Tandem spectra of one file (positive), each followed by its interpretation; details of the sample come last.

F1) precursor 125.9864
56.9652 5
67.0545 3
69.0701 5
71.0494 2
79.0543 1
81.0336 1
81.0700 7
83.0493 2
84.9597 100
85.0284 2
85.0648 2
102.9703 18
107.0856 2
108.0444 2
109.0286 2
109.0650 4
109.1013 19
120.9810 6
Reads as calcium adduct ion (CaC3H4NO2+). Estimated probability 0.79. Elutes at 138 s.

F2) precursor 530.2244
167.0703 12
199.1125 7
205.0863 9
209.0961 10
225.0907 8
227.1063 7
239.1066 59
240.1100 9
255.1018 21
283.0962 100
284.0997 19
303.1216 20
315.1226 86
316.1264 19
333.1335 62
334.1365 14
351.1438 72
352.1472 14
Ion formula probably C24H36NO12+. Estimated probability 0.59. Elutes at 139 s.
Peak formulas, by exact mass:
  167.0703 = C9H11O3+
  199.1125 = C14H15O+
  205.0863 = C12H13O3+
  209.0961 = C15H13O+
  225.0907 = C15H13O2+
  227.1063 = C15H15O2+
  239.1066 = C16H15O2+
  255.1018 = C16H15O3+
  283.0962 = C17H15O4+
  333.1335 = C18H21O6+ (C6H15NO6 lost)
  351.1438 = C18H23O7+ (C6H13NO5 lost)

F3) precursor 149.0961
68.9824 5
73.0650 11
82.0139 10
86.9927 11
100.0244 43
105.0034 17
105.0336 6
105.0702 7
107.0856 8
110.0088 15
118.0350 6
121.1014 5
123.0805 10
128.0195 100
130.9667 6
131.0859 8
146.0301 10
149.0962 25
Ion formula probably C10H13O+. Much of the strong signal is not assigned to this ion. Elutes at 139 s.

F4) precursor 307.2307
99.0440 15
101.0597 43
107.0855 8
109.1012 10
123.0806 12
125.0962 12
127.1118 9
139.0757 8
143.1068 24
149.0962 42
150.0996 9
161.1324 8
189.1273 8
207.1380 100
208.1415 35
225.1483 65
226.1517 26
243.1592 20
Fragments with one fitting formula: 107.0855 C8H11+, 101.0597 C5H9O2+, 99.0440 C5H7O2+. No formula scored well. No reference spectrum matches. Elutes at 147 s.

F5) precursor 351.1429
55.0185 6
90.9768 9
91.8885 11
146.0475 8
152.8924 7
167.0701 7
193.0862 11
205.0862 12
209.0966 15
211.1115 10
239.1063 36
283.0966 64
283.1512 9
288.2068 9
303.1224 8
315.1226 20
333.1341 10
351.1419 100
Mass differences fit 2 H2O to 315.1226, C6H10O4 to 205.0862. Ranked ion formulas (unconfirmed): C18H23O7+ (67% of fragment height). The first would be C18H22O7 as [M+H]+. Assuming C18H23O7+: assigned ions: 333.1341 C18H21O6+, 315.1226 C18H19O5+, 303.1224 C17H19O5+, 283.0966 C17H15O4+, 239.1063 C16H15O2+, 211.1115 C15H15O+, 209.0966 C15H13O+, 205.0862 C12H13O3+, 193.0862 C11H13O3+, 167.0701 C9H11O3+, 55.0185 C3H3O+. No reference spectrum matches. Elutes at 150 s.

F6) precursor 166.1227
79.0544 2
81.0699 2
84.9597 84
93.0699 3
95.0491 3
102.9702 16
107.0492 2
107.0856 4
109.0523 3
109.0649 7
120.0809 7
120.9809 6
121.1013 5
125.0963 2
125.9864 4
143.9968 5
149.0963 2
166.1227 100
Ion formula C10H16NO+; adduct and structure open. Much of the strong signal is not assigned to this ion. Elutes at 151 s.

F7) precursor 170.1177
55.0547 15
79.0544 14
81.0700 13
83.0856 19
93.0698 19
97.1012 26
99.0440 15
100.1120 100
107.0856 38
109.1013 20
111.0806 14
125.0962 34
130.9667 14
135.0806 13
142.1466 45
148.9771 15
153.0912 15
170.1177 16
Likely formula C9H15NO2 ([M+H]+, ion C9H16NO2+). Estimated probability 0.79. Elutes at 151 s.
Peak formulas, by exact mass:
  55.0547 = C4H7+ (C5H9NO2 lost)
  79.0544 = C6H7+ (C3H9NO2 lost)
  81.0700 = C6H9+ (C3H7NO2 lost)
  83.0856 = C6H11+ (C3H5NO2 lost)
  93.0698 = C7H9+ (C2H7NO2 lost)
  97.1012 = C7H13+ (C2H3NO2 lost)
  99.0440 = C5H7O2+ (C4H9N lost)
  100.1120 = C6H14N+ (C3H2O2 lost)
  107.0856 = C8H11+ (CH5NO2 lost)
  109.1013 = C8H13+ (CH3NO2 lost)
  111.0806 = C7H11O+ (C2H5NO lost)
  125.0962 = C8H13O+ (CH3NO lost)
  135.0806 = C9H11O+ (H2O + NH3 lost)
  153.0912 = C9H13O2+ (NH3 lost)
  170.1177 = C9H16NO2+ precursor

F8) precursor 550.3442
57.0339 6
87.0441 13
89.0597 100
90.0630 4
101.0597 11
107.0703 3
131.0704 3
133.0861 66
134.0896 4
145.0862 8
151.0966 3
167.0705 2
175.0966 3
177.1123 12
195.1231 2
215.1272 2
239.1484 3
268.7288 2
Tentatively OCCOCCOCCOCC(COCCOCCO)(COCCOCCO)COCCOCCO or a related isomer (C23H48O13, [M+NH4]+). Estimated probability 0.51. Elutes at 155 s.
Peak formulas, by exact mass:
  57.0339 = C3H5O+
  87.0441 = C4H7O2+
  89.0597 = C4H9O2+
  101.0597 = C5H9O2+
  133.0861 = C6H13O3+
  145.0862 = C7H13O3+
  177.1123 = C8H17O4+

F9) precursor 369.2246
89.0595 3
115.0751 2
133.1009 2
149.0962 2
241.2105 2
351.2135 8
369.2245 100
Ion formula probably C18H34NaO6+. Estimated probability 0.52. Elutes at 157 s.
Peak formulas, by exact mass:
  89.0595 = C4H9O2+
  115.0751 = C6H11O2+
  133.1009 = C10H13+
  149.0962 = C10H13O+
  351.2135 = C18H32NaO5+ (H2O lost)
  369.2245 = C18H34NaO6+ precursor

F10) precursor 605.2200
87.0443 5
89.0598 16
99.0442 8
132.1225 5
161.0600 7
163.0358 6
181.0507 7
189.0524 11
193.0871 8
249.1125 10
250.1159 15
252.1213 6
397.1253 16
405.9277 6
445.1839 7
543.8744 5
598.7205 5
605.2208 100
Likely formula C28H38O13 ([M+Na]+, ion C28H38NaO13+). Estimated probability 0.87. Elutes at 159 s.
Possible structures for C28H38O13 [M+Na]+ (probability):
  Lyoniresinol 9'-glucoside, COc1cc(C2c3c(cc(OC)c(O)c3OC)CC(CO)C2COC2OC(CO)C(O)C(O)C2O)cc(OC)c1O, p=0.43
  something else, p=0.57
Peak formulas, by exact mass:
  87.0443 = C4H7O2+
  89.0598 = C4H9O2+
  99.0442 = C5H7O2+
  161.0600 = C10H9O2+
  163.0358 = C7H8NaO3+
  189.0524 = C9H10NaO3+
  193.0871 = C11H13O3+
  249.1125 = C14H17O4+
  397.1253 = C20H22NaO7+
  445.1839 = C22H30NaO8+ (C6H8O5 lost)
  605.2208 = C28H38NaO13+ precursor

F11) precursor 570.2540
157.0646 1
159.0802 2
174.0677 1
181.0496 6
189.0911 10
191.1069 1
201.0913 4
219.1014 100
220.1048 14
Tentatively 5'-Methoxyisolariciresinol 3alpha-O-beta-glucopyranoside, COc1cc2c(cc1O)C(c1cc(OC)c(O)c(OC)c1)C(COC1OC(CO)C(O)C(O)C1O)C(CO)C2 or a related isomer (C27H36O12, [M+NH4]+). Likely class: Lignan glycosides. Estimated probability 0.53. Elutes at 160 s.
Possible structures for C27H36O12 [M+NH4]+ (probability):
  5'-Methoxyisolariciresinol 3alpha-O-beta-glucopyranoside, COc1cc2c(cc1O)C(c1cc(OC)c(O)c(OC)c1)C(COC1OC(CO)C(O)C(O)C1O)C(CO)C2, p=0.18
  Lyoniside, COc1cc(C2c3c(cc(OC)c(O)c3OC)CC(CO)C2COC2OCC(O)C(O)C2O)cc(OC)c1O, p=0.13
  something else, p=0.69
Peak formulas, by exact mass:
  181.0496 = C9H9O4+
  189.0911 = C12H13O2+
  201.0913 = C13H13O2+
  219.1014 = C13H15O3+

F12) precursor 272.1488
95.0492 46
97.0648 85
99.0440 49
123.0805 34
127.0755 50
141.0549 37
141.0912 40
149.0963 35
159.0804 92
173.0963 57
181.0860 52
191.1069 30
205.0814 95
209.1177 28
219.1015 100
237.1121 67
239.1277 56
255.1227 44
Likely formula C13H18O5 ([M+NH4]+, ion C13H22NO5+). Estimated probability 0.75. Elutes at 161 s.
Peak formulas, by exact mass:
  95.0492 = C6H7O+ (C7H15NO4 lost)
  97.0648 = C6H9O+ (C7H13NO4 lost)
  99.0440 = C5H7O2+ (C8H15NO3 lost)
  123.0805 = C8H11O+ (C5H11NO4 lost)
  127.0755 = C7H11O2+ (C6H11NO3 lost)
  141.0549 = C7H9O3+ (C6H13NO2 lost)
  141.0912 = C8H13O2+ (C5H9NO3 lost)
  149.0963 = C10H13O+ (C3H9NO4 lost)
  159.0804 = C11H11O+ (C2H11NO4 lost)
  173.0963 = C12H13O+ (CH9NO4 lost)
  181.0860 = C10H13O3+ (C3H9NO2 lost)
  191.1069 = C12H15O2+ (CH7NO3 lost)
  209.1177 = C12H17O3+ (CH5NO2 lost)
  219.1015 = C13H15O3+ (2 H2O + NH3 lost)
  237.1121 = C13H17O4+ (H2O + NH3 lost)
  255.1227 = C13H19O5+ (NH3 lost)

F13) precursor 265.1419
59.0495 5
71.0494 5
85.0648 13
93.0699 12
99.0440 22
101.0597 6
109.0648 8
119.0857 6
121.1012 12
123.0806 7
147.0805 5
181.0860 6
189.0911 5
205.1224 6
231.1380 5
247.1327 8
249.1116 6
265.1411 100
Mass differences fit H2O to 247.1327. Fragments with one fitting formula: 123.0806 C8H11O+, 121.1012 C9H13+, 119.0857 C9H11+, 109.0648 C7H9O+, 101.0597 C5H9O2+, 99.0440 C5H7O2+, 93.0699 C7H9+, 85.0648 C5H9O+, 71.0494 C4H7O+, 59.0495 C3H7O+. No formula scored well. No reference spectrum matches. Elutes at 164 s.

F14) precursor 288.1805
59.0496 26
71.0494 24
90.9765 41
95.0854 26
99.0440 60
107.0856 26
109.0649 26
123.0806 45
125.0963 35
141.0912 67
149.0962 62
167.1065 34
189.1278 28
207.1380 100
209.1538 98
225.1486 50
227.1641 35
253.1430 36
Likely formula C14H22O5 ([M+NH4]+, ion C14H26NO5+). Estimated probability 0.80. Elutes at 165 s.
Peak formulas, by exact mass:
  59.0496 = C3H7O+
  71.0494 = C4H7O+
  95.0854 = C7H11+ (C7H15NO5 lost)
  99.0440 = C5H7O2+ (C9H19NO3 lost)
  107.0856 = C8H11+ (C6H15NO5 lost)
  109.0649 = C7H9O+ (C7H17NO4 lost)
  123.0806 = C8H11O+ (C6H15NO4 lost)
  125.0963 = C8H13O+ (C6H13NO4 lost)
  141.0912 = C8H13O2+ (C6H13NO3 lost)
  149.0962 = C10H13O+ (C4H13NO4 lost)
  167.1065 = C10H15O2+ (C4H11NO3 lost)
  189.1278 = C13H17O+ (CH9NO4 lost)
  207.1380 = C13H19O2+ (CH7NO3 lost)
  209.1538 = C13H21O2+ (CH5NO3 lost)
  225.1486 = C13H21O3+ (CH5NO2 lost)
  227.1641 = C13H23O3+ (CH3NO2 lost)
  253.1430 = C14H21O4+ (H2O + NH3 lost)

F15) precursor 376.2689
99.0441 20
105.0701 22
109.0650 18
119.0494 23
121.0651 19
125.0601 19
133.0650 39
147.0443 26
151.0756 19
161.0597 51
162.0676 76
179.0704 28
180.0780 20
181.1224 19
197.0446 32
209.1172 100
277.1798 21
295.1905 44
Fragments with one fitting formula: 151.0756 C9H11O2+, 125.0601 C7H9O2+, 121.0651 C8H9O+, 109.0650 C7H9O+, 105.0701 C8H9+, 99.0441 C5H7O2+. No formula scored well. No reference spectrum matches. Elutes at 167 s.

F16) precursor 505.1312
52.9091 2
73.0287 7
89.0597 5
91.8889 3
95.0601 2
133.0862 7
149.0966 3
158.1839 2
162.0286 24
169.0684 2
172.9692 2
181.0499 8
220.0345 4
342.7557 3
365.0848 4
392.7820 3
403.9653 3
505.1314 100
Likely formula C22H26O12 ([M+Na]+, ion C22H26NaO12+). Estimated probability 0.87. Elutes at 169 s.
Possible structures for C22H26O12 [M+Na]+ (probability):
  4-Hydroxy-2-methoxyphenol 1-O-(6-O-syringoyl)glucoside, COc1cc(O)ccc1OC1OC(COC(=O)c2cc(OC)c(O)c(OC)c2)C(O)C(O)C1O, p=0.35
  COc1cc(OC2OC(COC(=O)c3cc(OC)c(O)c(OC)c3)C(O)C(O)C2O)ccc1O, p=0.21
  COc1ccc(OC2OC(COC(=O)c3cc(OC)c(O)c(OC)c3)C(O)C(O)C2O)c(O)c1, p=0.05
  something else, p=0.39
Peak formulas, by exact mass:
  73.0287 = C3H5O2+
  89.0597 = C4H9O2+
  133.0862 = C6H13O3+
  149.0966 = C10H13O+
  162.0286 = C7H7NaO3+•
  172.9692 = C3H2NaO7+
  181.0499 = C9H9O4+
  220.0345 = C9H9NaO5+•
  365.0848 = C15H18NaO9+ (C7H8O3 lost)
  505.1314 = C22H26NaO12+ precursor

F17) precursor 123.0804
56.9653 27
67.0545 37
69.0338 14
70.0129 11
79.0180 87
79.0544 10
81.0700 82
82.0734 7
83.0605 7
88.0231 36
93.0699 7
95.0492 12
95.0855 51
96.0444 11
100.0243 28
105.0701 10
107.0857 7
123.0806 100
Likely formula C8H10O ([M+H]+, ion C8H11O+). Estimated probability 0.84. Elutes at 171 s.
Peak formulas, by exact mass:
  67.0545 = C5H7+ (C3H4O lost)
  69.0338 = C4H5O+ (C4H6 lost)
  79.0180 = C5H3O+ (C3H8 lost)
  79.0544 = C6H7+ (C2H4O lost)
  81.0700 = C6H9+ (C2H2O lost)
  93.0699 = C7H9+ (CH2O lost)
  95.0492 = C6H7O+ (C2H4 lost)
  95.0855 = C7H11+ (CO lost)
  105.0701 = C8H9+ (H2O lost)
  123.0806 = C8H11O+ precursor

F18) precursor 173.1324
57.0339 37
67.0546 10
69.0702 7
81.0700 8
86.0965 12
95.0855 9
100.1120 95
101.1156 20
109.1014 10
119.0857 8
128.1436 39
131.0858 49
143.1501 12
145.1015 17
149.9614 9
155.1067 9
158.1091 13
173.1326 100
Mass differences fit C2H4 to 145.1015, C3H6 to 131.0858. Fragments with one fitting formula: 145.1015 C11H13+, 131.0858 C10H11+, 119.0857 C9H11+, 95.0855 C7H11+, 81.0700 C6H9+, 69.0702 C5H9+, 67.0546 C5H7+. No formula scored well. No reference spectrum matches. Elutes at 171 s.

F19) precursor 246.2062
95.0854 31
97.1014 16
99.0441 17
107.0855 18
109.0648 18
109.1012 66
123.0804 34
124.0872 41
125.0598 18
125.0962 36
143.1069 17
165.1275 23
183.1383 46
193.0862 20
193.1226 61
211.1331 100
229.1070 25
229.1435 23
Ion formula C13H28NO3+; adduct and structure open. Estimated probability 0.90. Elutes at 172 s.
Peak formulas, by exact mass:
  95.0854 = C7H11+ (C6H17NO3 lost)
  97.1014 = C7H13+ (C6H15NO3 lost)
  99.0441 = C5H7O2+ (C8H21NO lost)
  107.0855 = C8H11+ (C5H17NO3 lost)
  109.0648 = C7H9O+ (C6H19NO2 lost)
  109.1012 = C8H13+ (C5H15NO3 lost)
  123.0804 = C8H11O+ (C5H17NO2 lost)
  125.0598 = C7H9O2+ (C6H19NO lost)
  125.0962 = C8H13O+ (C5H15NO2 lost)
  143.1069 = C8H15O2+ (C5H13NO lost)
  165.1275 = C11H17O+ (C2H11NO2 lost)
  183.1383 = C11H19O2+ (C2H9NO lost)

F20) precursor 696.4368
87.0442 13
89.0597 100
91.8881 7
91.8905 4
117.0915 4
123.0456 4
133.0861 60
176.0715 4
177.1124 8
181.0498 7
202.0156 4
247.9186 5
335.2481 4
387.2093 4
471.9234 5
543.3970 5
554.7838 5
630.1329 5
[M+NH4]+ of C30H62O16, probably HO-PEG15-OH, OCCOCCOCCOCCOCCOCCOCCOCCOCCOCCOCCOCCOCCOCCOCCO. Estimated probability 0.86. Elutes at 173 s.
Possible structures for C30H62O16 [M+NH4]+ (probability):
  HO-PEG15-OH, OCCOCCOCCOCCOCCOCCOCCOCCOCCOCCOCCOCCOCCOCCOCCO, p=0.86
  something else, p=0.14
Peak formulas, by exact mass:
  87.0442 = C4H7O2+
  89.0597 = C4H9O2+ (piece *CCOCCO)
  117.0915 = C6H13O2+
  133.0861 = C6H13O3+ (piece *CCOCCOCCO)
  176.0715 = C10H10NO2+
  177.1124 = C8H17O4+ (piece *CCOCCOCCOCCO)
  181.0498 = C9H9O4+

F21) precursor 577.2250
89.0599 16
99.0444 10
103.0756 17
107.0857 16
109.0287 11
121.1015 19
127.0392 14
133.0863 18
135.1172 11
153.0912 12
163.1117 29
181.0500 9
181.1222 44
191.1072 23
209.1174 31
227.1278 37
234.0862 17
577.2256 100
Tentatively Ssioriside, COc1cc(CC(CO)C(COC2OCC(O)C(O)C2O)Cc2cc(OC)c(O)c(OC)c2)cc(OC)c1O or a related isomer (C27H38O12, [M+Na]+). Another ion of the same compound would help confirm this. Estimated probability 0.63. Elutes at 174 s.
Peak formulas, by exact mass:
  89.0599 = C4H9O2+
  99.0444 = C5H7O2+
  103.0756 = C5H11O2+
  107.0857 = C8H11+
  109.0287 = C6H5O2+
  121.1015 = C9H13+
  127.0392 = C6H7O3+
  133.0863 = C6H13O3+
  135.1172 = C10H15+
  153.0912 = C9H13O2+
  163.1117 = C11H15O+
  181.0500 = C9H9O4+
  181.1222 = C11H17O2+
  191.1072 = C12H15O2+
  209.1174 = C12H17O3+
  227.1278 = C12H19O4+
  234.0862 = C11H15NaO4+•
  577.2256 = C27H38NaO12+ precursor

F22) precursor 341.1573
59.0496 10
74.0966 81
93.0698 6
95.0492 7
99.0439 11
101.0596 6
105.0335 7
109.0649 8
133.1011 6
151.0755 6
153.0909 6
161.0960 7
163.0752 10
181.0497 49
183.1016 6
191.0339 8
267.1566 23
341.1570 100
Mass differences fit C2H2O3 to 267.1566. Fragments with one fitting formula: 151.0755 C9H11O2+, 133.1011 C10H13+, 109.0649 C7H9O+, 101.0596 C5H9O2+, 99.0439 C5H7O2+, 95.0492 C6H7O+, 93.0698 C7H9+, 74.0966 C4H12N+, 59.0496 C3H7O+. No formula scored well. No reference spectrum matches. Elutes at 180 s.

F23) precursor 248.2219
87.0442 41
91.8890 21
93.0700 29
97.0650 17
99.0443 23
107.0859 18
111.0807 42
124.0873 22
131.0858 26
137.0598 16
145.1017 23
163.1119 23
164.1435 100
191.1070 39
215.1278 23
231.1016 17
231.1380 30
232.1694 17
Ion formula probably C13H30NO3+. Estimated probability 0.63. Elutes at 186 s.
Peak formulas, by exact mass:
  87.0442 = C4H7O2+ (C9H23NO lost)
  93.0700 = C7H9+ (C6H21NO3 lost)
  97.0650 = C6H9O+ (C7H21NO2 lost)
  99.0443 = C5H7O2+ (C8H23NO lost)
  107.0859 = C8H11+ (C5H19NO3 lost)
  111.0807 = C7H11O+ (C6H19NO2 lost)
  164.1435 = C11H18N+ (C2H12O3 lost)

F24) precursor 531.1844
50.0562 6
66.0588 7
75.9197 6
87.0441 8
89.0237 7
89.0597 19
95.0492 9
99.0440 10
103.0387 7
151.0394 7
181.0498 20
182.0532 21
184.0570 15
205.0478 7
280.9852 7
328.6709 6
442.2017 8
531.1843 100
Fragments with one fitting formula: 103.0387 C4H7O3+, 99.0440 C5H7O2+, 95.0492 C6H7O+, 89.0597 C4H9O2+, 89.0237 C3H5O3+, 87.0441 C4H7O2+. Commonly read as 89.0597 (polyethylene glycol unit), though other structures fit. No formula scored well. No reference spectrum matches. Elutes at 187 s.

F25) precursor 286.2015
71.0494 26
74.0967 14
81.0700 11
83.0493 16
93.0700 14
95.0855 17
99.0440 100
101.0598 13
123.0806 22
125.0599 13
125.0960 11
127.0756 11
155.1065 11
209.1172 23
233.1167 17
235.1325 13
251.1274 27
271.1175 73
Likely formula C15H24O4 ([M+NH4]+, ion C15H28NO4+). This scan alone may not settle the call. Estimated probability 0.85. Elutes at 191 s.
Peak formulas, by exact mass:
  71.0494 = C4H7O+
  81.0700 = C6H9+
  83.0493 = C5H7O+
  93.0700 = C7H9+ (C8H19NO4 lost)
  95.0855 = C7H11+ (C8H17NO4 lost)
  99.0440 = C5H7O2+ (C10H21NO2 lost)
  101.0598 = C5H9O2+ (C10H19NO2 lost)
  123.0806 = C8H11O+ (C7H17NO3 lost)
  125.0599 = C7H9O2+ (C8H19NO2 lost)
  125.0960 = C8H13O+ (C7H15NO3 lost)
  127.0756 = C7H11O2+ (C8H17NO2 lost)
  155.1065 = C9H15O2+ (C6H13NO2 lost)
  209.1172 = C12H17O3+ (C3H11NO lost)

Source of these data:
Organism: Homo sapiens
Mass spectrometer: Q Exactive
Study design: Pilot test of skin swab samples from people analysed by untargeted LC-MS/MS.
Preparation in this study: Swab extracts dissolved in methanol:water (50:50); 5 ul injection; Q Exactive Thermo mass spectrometer, LC-MS/MS.
Extract: methanol:water (50:50)
Material: skin swab
Method: Q Exactive, LC-MS/MS
Study: CMI Loreal pilot swab samples test
